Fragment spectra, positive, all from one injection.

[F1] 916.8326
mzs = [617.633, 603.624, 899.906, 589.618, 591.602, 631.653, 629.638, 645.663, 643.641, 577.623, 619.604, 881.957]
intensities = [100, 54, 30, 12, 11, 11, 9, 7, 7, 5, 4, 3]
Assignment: Fragments: 643.641 C44H83O2+, 619.604 C41H79O3+. Tentative composition C58H110NO6+. Elutes at 28.5 min.

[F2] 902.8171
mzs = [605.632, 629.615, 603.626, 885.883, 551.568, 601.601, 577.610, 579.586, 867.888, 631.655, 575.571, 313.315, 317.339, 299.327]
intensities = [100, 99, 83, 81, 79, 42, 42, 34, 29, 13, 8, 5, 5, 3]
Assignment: Ion formula C57H108NO6+; adduct and structure open. Elutes at 28.5 min.

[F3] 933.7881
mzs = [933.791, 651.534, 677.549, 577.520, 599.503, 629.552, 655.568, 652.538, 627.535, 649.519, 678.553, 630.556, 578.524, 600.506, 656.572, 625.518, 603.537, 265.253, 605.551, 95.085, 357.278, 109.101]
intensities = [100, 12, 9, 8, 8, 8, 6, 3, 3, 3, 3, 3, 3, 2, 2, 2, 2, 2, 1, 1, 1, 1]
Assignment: Fragments: 677.549 C43H74NaO4+, 655.568 C43H75O4+, 629.552 C41H73O4+, 577.520 C37H69O4+. Ion C59H106NaO6+, likely [M+Na]+ of C59H106O6; structure open. Class: Glycerolipids. (p = 0.87). Elutes at 28.5 min.

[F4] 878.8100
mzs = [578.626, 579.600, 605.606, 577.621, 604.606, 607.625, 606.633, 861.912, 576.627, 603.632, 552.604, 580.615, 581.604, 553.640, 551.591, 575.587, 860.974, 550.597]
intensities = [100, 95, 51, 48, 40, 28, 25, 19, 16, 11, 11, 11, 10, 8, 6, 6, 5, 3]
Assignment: Tentative composition C55H106NO6+. The selected precursor is its M+2 isotope peak. Elutes at 28.4 min.

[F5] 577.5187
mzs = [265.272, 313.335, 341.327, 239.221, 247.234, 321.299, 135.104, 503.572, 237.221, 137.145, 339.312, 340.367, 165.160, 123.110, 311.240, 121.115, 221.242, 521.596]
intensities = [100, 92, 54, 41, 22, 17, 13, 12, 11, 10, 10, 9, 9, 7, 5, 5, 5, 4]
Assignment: Ion formula C37H69O4+; adduct and structure open. This scan alone may not settle the call. Some main peaks are unassigned, so the spectrum may be mixed. Elutes at 28.4 min.

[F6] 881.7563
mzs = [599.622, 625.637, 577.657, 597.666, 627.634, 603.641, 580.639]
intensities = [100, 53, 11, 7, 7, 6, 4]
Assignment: Ion formula C55H102NaO6+; adduct and structure open. This scan alone may not settle the call. Elutes at 28.3 min.

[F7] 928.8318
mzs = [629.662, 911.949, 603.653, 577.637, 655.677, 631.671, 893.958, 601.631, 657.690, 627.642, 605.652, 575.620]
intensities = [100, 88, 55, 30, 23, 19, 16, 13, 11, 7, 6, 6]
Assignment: Fragments: 657.690 C46H89O+, 655.677 C46H87O+, 629.662 C44H85O+, 601.631 C42H81O+. Ion C59H110NO6+, likely [M+NH4]+ of C59H106O6; structure open. Elutes at 28.4 min.

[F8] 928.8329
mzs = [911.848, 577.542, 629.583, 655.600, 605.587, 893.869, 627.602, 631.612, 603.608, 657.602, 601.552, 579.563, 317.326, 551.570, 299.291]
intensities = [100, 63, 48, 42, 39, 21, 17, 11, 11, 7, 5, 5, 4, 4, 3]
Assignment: Ion formula C59H110NO6+; adduct and structure open. Elutes at 28.5 min.

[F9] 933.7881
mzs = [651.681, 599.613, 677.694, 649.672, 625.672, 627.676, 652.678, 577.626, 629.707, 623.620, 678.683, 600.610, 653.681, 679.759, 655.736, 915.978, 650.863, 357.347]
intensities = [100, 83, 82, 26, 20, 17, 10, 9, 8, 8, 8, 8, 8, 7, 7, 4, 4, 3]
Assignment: Ion C59H106NaO6+, likely [M+Na]+ of C59H106O6; structure open. This scan alone may not settle the call. (p = 0.81). Elutes at 28.5 min.

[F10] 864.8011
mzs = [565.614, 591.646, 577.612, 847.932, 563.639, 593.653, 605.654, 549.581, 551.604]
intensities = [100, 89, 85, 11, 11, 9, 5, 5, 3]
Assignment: Tentative composition C54H106NO6+. This scan alone may not settle the call. Elutes at 28.4 min.

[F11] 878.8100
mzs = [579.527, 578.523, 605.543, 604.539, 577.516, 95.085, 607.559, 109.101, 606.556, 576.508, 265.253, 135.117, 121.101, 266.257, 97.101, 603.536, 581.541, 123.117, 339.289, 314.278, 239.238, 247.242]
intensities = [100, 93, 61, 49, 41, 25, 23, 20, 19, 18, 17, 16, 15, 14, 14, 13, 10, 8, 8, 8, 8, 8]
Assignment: Tentative composition C55H106NO6+. The selected precursor is its M+2 isotope peak. Elutes at 28.4 min.

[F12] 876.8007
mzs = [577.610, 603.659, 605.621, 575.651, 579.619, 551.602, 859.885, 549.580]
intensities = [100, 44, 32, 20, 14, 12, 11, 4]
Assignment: Ion formula C55H106NO6+; adduct and structure open. This scan alone may not settle the call. Elutes at 28.4 min.

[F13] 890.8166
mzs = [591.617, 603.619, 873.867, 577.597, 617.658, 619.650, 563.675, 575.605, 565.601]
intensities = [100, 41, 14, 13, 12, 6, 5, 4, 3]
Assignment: Ion formula C56H108NO6+; adduct and structure open. This scan alone may not settle the call. Elutes at 28.4 min.

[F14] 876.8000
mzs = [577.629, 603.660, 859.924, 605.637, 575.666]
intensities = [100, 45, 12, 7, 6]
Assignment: Ion C55H106NO6+, likely [M+NH4]+ of C55H102O6; structure open. This scan alone may not settle the call. (p = 0.92). Elutes at 28.3 min.

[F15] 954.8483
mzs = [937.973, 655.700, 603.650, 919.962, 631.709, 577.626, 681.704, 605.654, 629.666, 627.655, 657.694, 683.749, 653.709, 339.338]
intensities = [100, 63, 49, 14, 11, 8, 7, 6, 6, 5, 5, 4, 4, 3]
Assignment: Tentative composition C61H112NO6+. Elutes at 28.5 min.

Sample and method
Organism: Homo sapiens
Instrument: LTQ Orbitrap Velos
Preparation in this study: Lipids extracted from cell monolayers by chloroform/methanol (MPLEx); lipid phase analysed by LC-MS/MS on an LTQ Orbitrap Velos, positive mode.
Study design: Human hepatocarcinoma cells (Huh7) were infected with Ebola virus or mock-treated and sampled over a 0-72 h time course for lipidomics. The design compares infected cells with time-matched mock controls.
Time: 0 h
Method: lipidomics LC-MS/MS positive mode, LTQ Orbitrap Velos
Material: hepatocarcinoma cell line cells
Extract: chloroform/methanol lipid phase (MPLEx)
Treatment: mock infection (no virus)
Data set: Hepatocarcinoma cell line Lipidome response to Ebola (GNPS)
